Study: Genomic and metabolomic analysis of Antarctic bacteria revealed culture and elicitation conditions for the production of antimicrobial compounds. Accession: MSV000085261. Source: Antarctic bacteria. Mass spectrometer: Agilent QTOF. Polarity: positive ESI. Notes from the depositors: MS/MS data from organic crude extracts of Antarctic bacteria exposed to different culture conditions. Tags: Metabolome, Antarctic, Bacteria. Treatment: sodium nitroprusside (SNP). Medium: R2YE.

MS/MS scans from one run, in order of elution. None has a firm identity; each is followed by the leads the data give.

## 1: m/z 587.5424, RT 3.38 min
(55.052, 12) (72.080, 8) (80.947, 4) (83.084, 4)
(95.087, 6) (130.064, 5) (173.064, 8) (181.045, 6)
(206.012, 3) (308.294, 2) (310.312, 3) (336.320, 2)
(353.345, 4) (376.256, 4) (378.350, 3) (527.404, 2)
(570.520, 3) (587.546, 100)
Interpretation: Tentatively N-[2-(hexadecanoylamino)ethyl]octadecanamide, CCCCCCCCCCCCCCCCCC(=O)NCCNC(=O)CCCCCCCCCCCCCCC or a related isomer (C36H72N2O2, [M+Na]+). Another ion of the same compound would help confirm this.

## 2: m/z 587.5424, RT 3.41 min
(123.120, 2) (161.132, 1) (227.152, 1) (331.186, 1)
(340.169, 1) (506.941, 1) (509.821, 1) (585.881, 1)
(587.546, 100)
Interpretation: Composition C36H72N2NaO2+; not identified further. Another ion of the same compound would help confirm this.

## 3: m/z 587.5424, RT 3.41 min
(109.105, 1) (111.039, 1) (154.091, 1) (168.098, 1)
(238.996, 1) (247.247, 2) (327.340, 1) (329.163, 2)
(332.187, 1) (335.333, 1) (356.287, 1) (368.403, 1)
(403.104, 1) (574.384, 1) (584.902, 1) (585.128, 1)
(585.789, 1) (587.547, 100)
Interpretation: Composition C36H72N2NaO2+; not identified further. Another ion of the same compound would help confirm this.

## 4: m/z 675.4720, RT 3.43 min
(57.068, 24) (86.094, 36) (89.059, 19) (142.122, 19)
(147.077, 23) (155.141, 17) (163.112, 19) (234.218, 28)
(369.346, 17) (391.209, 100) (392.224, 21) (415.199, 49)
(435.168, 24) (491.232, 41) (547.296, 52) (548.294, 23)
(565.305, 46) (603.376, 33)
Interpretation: Fragments with one fitting formula: 89.059 C4H9O2+, 57.068 C4H9+.

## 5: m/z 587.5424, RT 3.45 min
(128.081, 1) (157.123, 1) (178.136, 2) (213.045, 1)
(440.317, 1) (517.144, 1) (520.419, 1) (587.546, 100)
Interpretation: Ion formula probably C36H72N2NaO2+. Another ion of the same compound would help confirm this.

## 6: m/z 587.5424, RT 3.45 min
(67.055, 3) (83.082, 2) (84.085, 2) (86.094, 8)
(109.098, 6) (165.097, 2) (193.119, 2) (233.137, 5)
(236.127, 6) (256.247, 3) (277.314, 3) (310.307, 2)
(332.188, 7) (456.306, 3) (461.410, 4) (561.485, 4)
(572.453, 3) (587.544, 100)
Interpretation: Ion formula probably C36H72N2NaO2+. Another ion of the same compound would help confirm this.

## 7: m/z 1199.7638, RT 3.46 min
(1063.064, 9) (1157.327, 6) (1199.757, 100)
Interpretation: Ion formula probably C73H108NaO12+. A better scan would help confirm this.

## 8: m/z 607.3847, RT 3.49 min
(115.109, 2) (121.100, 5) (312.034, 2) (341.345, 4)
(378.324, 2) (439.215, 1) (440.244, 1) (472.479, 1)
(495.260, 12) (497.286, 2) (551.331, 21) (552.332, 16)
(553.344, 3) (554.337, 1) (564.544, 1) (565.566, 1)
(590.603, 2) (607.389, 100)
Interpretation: Ion C38H56O4P+, likely [M+H]+ of C38H55O4P; structure open. A better scan would help confirm this.
Possible structures for C38H55O4P [M+H]+ (probability): 0.12 CC(C)(C)c1ccc(OP(=O)(Oc2ccc(C(C)(C)C)cc2C(C)(C)C)Oc2ccc(C(C)(C)C)cc2C(C)(C)C)cc1 (in silico); 0.88 none of these

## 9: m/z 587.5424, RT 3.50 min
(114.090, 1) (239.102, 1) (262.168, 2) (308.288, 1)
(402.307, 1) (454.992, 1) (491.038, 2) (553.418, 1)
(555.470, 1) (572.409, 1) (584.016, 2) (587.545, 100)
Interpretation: Ion formula probably C36H72N2NaO2+. Another ion of the same compound would help confirm this.

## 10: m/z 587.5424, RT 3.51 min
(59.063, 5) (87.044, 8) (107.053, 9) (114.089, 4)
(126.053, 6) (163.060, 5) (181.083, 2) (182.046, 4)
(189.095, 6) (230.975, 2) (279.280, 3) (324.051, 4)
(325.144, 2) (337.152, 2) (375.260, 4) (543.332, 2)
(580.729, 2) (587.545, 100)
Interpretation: Ion formula probably C36H72N2NaO2+. Another ion of the same compound would help confirm this.

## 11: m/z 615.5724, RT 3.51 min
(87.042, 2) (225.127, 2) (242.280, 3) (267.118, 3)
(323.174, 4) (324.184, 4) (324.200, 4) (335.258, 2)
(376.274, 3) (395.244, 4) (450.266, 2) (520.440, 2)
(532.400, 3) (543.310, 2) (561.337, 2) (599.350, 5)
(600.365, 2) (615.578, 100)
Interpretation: Fragments with one fitting formula: 87.042 C4H7O2+.

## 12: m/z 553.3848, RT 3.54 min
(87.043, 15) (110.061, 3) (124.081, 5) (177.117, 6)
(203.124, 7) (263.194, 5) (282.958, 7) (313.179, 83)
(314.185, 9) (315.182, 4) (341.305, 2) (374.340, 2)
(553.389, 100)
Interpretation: Ion formula probably C30H58NaO5S+.
Possible structures for C30H58O5S [M+Na]+ (probability): 0.37 Didodecyl 3,3'-sulphinylbispropionate, CCCCCCCCCCCCOC(=O)CC[S+]([O-])CCC(=O)OCCCCCCCCCCCC; 0.63 none of these

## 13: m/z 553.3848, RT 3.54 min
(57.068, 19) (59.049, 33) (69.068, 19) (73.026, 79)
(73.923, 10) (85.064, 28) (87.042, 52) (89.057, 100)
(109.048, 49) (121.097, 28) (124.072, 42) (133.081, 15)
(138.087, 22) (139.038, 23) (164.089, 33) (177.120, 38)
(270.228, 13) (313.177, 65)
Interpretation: Ion formula probably C33H54NaO5+. A better scan would help confirm this.

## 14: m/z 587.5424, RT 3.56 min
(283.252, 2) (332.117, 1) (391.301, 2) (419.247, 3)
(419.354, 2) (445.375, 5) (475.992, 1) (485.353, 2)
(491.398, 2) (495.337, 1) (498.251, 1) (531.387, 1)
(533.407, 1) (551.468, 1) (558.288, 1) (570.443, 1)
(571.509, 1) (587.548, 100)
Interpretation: Ion formula probably C36H72N2NaO2+. Another ion of the same compound would help confirm this.

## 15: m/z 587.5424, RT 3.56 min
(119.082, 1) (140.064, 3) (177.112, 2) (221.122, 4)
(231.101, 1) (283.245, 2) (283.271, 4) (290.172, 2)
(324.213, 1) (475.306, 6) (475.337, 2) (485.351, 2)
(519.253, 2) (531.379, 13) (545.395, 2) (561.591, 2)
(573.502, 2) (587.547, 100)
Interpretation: Ion formula probably C36H72N2NaO2+. Another ion of the same compound would help confirm this.

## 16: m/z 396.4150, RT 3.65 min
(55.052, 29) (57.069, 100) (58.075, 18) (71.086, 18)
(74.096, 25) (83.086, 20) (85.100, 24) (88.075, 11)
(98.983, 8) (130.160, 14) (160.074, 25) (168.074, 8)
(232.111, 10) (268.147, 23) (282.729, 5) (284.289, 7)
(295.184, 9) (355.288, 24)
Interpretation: Ranked ion formulas (unconfirmed): C26H54NO+ (score 0.41, explains 53%). Fragments with one fitting formula: 130.160 C8H20N+, 88.075 C4H10NO+, 85.100 C6H13+, 83.086 C6H11+, 74.096 C4H12N+, 71.086 C5H11+, 57.069 C4H9+.

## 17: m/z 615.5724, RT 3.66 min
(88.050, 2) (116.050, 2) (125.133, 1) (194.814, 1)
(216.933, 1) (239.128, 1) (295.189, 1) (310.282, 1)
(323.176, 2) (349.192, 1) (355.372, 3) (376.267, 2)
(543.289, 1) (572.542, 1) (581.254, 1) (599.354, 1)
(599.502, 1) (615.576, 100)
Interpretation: Fragments with one fitting formula: 125.133 C9H17+, 116.050 C8H6N+.

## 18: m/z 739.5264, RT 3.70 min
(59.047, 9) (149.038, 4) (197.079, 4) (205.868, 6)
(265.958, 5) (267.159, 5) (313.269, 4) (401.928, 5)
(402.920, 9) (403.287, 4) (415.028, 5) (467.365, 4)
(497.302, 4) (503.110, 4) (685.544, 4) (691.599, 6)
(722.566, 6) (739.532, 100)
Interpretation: Fragments with one fitting formula: 59.047 C3H7O+.

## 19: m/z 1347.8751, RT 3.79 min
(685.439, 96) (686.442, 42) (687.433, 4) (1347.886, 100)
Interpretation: Composition C84H126NaO8P2+; not identified further. Another ion of the same compound would help confirm this. Much of the strong signal is not assigned to this ion.

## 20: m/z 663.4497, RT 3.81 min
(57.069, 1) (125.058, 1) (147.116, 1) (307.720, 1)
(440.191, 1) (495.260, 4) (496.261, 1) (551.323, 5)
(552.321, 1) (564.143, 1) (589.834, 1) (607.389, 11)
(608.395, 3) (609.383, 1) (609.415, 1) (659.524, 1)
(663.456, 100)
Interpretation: [M+H]+ of C42H63O4P, probably Tris(2,4-di-tert-butylphenyl)phosphate, CC(C)(C)c1ccc(OP(=O)(Oc2ccc(C(C)(C)C)cc2C(C)(C)C)Oc2ccc(C(C)(C)C)cc2C(C)(C)C)c(C(C)(C)C)c1. Class: Organic phosphoric acids and derivatives.
Possible structures for C42H63O4P [M+H]+ (probability): 0.86 Tris(2,4-di-tert-butylphenyl)phosphate, CC(C)(C)c1ccc(OP(=O)(Oc2ccc(C(C)(C)C)cc2C(C)(C)C)Oc2ccc(C(C)(C)C)cc2C(C)(C)C)c(C(C)(C)C)c1; 0.14 none of these

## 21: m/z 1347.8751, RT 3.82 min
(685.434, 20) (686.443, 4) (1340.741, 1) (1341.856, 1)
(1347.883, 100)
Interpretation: Composition C84H126NaO8P2+; not identified further. Another ion of the same compound would help confirm this.

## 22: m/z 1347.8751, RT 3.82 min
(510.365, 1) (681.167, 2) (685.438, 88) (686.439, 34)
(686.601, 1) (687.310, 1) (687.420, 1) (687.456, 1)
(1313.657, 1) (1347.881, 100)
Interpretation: Composition C84H126NaO8P2+; not identified further. Another ion of the same compound would help confirm this. Much of the strong signal is not assigned to this ion.

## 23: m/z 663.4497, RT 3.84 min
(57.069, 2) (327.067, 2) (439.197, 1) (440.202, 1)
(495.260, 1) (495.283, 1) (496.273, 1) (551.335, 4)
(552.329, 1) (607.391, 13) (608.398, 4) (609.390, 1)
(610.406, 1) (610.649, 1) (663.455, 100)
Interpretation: [M+H]+ of C42H63O4P, probably Tris(2,4-di-tert-butylphenyl)phosphate, CC(C)(C)c1ccc(OP(=O)(Oc2ccc(C(C)(C)C)cc2C(C)(C)C)Oc2ccc(C(C)(C)C)cc2C(C)(C)C)c(C(C)(C)C)c1.
Possible structures for C42H63O4P [M+H]+ (probability): 0.86 Tris(2,4-di-tert-butylphenyl)phosphate, CC(C)(C)c1ccc(OP(=O)(Oc2ccc(C(C)(C)C)cc2C(C)(C)C)Oc2ccc(C(C)(C)C)cc2C(C)(C)C)c(C(C)(C)C)c1; 0.14 none of these

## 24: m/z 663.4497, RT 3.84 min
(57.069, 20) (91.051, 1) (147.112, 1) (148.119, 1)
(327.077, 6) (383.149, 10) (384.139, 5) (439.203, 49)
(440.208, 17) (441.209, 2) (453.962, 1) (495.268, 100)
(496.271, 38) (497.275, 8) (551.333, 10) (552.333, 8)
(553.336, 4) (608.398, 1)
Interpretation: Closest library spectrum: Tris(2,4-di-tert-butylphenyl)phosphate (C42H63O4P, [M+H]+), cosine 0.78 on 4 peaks; too weak to name it. Fragments with one fitting formula: 57.069 C4H9+.

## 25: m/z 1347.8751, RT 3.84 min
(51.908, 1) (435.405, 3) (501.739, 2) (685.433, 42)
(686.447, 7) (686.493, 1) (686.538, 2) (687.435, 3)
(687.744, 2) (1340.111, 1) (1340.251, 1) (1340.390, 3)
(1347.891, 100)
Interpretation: Composition C84H126NaO8P2+; not identified further. Another ion of the same compound would help confirm this.
